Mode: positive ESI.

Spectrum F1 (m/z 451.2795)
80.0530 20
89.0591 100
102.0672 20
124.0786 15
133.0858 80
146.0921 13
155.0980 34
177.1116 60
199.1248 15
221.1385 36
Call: Low-mass fragments fit 89.0591 C4H9O2+. Retention time: 3.4 min.

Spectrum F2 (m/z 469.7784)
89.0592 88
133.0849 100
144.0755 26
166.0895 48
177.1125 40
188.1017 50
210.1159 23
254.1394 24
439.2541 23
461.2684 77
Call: Low-mass fragments fit 144.0755 C5H10N3O2+, 89.0592 C4H9O2+. Retention time: 3.4 min.

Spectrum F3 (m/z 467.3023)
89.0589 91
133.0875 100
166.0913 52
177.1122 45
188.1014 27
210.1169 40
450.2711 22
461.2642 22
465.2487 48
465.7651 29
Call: Best ion formula, uncertain: C26H43O7+. This scan alone may not settle the call. Much of the strong signal is not assigned to this ion. Retention time: 3.4 min.

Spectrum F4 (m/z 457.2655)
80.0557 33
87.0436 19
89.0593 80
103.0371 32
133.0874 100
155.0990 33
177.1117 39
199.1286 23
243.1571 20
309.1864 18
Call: Best ion formula, uncertain: C20H41O11+. This scan alone may not settle the call. Retention time: 3.4 min.

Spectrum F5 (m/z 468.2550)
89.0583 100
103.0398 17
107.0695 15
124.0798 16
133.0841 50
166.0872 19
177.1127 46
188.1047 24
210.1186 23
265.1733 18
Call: Neutral losses: C8H13NO5 to 265.1733. Low-mass fragments fit 107.0695 C4H11O3+. Retention time: 3.4 min.

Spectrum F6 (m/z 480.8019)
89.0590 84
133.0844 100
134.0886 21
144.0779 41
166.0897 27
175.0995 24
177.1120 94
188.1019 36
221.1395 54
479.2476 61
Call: Low-mass fragments fit 89.0590 C4H9O2+. Retention time: 3.4 min.

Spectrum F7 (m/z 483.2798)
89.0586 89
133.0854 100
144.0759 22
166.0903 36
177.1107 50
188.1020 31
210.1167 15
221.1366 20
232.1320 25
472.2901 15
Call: Low-mass fragments fit 144.0759 C5H10N3O2+, 89.0586 C4H9O2+. Retention time: 3.4 min.

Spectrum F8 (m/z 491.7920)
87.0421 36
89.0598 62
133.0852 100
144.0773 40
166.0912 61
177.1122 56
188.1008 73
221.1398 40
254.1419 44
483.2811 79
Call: Low-mass fragments fit 89.0598 C4H9O2+. Retention time: 3.4 min.

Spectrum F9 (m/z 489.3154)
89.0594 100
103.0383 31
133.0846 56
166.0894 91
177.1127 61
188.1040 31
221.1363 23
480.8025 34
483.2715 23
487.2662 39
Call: Low-mass fragments fit 103.0383 C4H7O3+, 89.0594 C4H9O2+. Retention time: 3.4 min.

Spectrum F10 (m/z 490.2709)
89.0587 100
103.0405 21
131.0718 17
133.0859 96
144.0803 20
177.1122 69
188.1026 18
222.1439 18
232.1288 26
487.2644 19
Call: Low-mass fragments fit 144.0803 C10H10N+, 133.0859 C6H13O3+, 89.0587 C4H9O2+. Retention time: 3.5 min.

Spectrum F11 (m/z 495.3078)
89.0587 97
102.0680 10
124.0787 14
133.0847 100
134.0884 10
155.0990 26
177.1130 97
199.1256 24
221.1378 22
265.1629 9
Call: Low-mass fragments fit 89.0587 C4H9O2+. Retention time: 3.5 min.

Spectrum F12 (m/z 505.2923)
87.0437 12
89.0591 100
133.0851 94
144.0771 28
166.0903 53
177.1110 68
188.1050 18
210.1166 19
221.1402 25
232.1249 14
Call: Low-mass fragments fit 89.0591 C4H9O2+, 87.0437 C4H7O2+. Retention time: 3.5 min.

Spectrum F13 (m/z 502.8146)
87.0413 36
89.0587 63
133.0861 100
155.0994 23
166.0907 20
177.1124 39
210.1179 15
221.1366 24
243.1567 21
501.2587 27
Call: Low-mass fragments fit 133.0861 C6H13O3+, 89.0587 C4H9O2+. Retention time: 3.5 min.

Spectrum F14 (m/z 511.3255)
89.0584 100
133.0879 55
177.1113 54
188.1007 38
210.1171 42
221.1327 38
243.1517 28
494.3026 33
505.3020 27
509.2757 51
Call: Best ion formula, uncertain: C28H47O8+. This scan alone may not settle the call. Much of the strong signal is not assigned to this ion. Retention time: 3.5 min.

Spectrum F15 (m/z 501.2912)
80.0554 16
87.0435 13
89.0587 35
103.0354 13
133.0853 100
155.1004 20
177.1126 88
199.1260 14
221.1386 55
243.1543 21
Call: Best ion formula, uncertain: C22H45O12+. This scan alone may not settle the call. Retention time: 3.5 min.
Peak formulas, by exact mass: 87.0435 = C4H7O2+ | 89.0587 = C4H9O2+ | 133.0853 = C6H13O3+ | 177.1126 = C8H17O4+ | 221.1386 = C10H21O5+

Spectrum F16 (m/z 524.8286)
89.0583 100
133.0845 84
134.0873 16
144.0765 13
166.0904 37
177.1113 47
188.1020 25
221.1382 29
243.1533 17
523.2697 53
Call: Unassigned. Retention time: 3.5 min.

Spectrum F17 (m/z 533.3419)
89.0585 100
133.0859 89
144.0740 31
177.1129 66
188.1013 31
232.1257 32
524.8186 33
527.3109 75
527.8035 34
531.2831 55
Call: Low-mass fragments fit 133.0859 C6H13O3+, 89.0585 C4H9O2+. Retention time: 3.5 min.

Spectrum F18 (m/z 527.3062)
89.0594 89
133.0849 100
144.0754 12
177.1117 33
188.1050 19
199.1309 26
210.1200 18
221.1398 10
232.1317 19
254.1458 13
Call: Best ion formula, uncertain: C24H47O12+. This scan alone may not settle the call. Retention time: 3.5 min.
Peak formulas, by exact mass: 89.0594 = C4H9O2+ | 133.0849 = C6H13O3+ | 177.1117 = C8H17O4+
Candidates for C24H46O12 [M+H]+, with the chance of each: C#COCCOCCOCCOCCOCCOCCOCCOCCOCCOCCOCCO: 11% | C=C(C)C(=O)OCCOCCOCCOCCOCCOCCOCCOCCOCCOCCO: 5% | other: 84%

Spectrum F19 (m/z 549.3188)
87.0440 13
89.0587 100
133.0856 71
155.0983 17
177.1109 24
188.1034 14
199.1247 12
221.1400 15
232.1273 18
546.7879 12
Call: Low-mass fragments fit 89.0587 C4H9O2+, 87.0440 C4H7O2+. Retention time: 3.5 min.

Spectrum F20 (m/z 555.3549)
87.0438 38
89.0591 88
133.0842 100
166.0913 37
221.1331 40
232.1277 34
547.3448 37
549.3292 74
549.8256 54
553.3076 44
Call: Best ion formula, uncertain: C30H51O9+. This scan alone may not settle the call. Much of the strong signal is not assigned to this ion. Retention time: 3.6 min.

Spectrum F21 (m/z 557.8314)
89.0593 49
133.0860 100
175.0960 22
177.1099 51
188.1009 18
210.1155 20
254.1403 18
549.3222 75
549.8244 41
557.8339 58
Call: Low-mass fragments fit 133.0860 C6H13O3+, 89.0593 C4H9O2+. Retention time: 3.6 min.

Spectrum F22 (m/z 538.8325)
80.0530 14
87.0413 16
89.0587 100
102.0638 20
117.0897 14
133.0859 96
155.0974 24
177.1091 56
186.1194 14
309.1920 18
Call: Low-mass fragments fit 89.0587 C4H9O2+. Retention time: 3.6 min.

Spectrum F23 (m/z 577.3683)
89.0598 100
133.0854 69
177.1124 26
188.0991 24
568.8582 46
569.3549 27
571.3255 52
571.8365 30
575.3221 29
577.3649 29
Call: Low-mass fragments fit 89.0598 C4H9O2+. Retention time: 3.6 min.

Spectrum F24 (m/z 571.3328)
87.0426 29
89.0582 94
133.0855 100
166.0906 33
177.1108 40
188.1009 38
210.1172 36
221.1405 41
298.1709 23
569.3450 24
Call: Not annotated. Retention time: 3.6 min.

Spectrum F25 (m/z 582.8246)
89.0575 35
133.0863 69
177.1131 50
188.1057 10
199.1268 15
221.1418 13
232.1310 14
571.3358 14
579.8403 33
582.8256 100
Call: Low-mass fragments fit 133.0863 C6H13O3+. Retention time: 3.6 min.

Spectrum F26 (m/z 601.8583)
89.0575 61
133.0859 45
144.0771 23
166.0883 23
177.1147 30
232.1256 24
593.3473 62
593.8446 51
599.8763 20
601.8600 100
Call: Low-mass fragments fit 133.0859 C6H13O3+. Retention time: 3.6 min.

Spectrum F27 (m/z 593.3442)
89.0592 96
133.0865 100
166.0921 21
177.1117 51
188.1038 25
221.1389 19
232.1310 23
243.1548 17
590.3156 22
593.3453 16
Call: Low-mass fragments fit 133.0865 C6H13O3+, 89.0592 C4H9O2+. Retention time: 3.6 min.

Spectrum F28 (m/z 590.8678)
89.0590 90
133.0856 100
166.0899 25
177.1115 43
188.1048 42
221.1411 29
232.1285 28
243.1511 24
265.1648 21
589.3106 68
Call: Low-mass fragments fit 89.0590 C4H9O2+. Retention time: 3.6 min.

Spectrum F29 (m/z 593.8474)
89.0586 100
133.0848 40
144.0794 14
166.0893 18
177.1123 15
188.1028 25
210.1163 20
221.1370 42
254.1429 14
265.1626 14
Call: Low-mass fragments fit 89.0586 C4H9O2+. Retention time: 3.6 min.

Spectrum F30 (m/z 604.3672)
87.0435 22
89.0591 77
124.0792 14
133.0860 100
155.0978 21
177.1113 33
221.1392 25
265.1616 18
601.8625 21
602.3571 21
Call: Best ion formula, uncertain: C30H54NO11+. This scan alone may not settle the call. Retention time: 3.6 min.
Peak formulas, by exact mass: 87.0435 = C4H7O2+ | 89.0591 = C4H9O2+ | 133.0860 = C6H13O3+ | 177.1113 = C8H17O4+ | 221.1392 = C10H21O5+

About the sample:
Sample origin: Homo sapiens
Acquired on: maXis
Study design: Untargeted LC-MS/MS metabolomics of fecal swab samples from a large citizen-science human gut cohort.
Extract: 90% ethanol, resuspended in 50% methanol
Material: feces
Title: AmericanGut3K dataset
Accession: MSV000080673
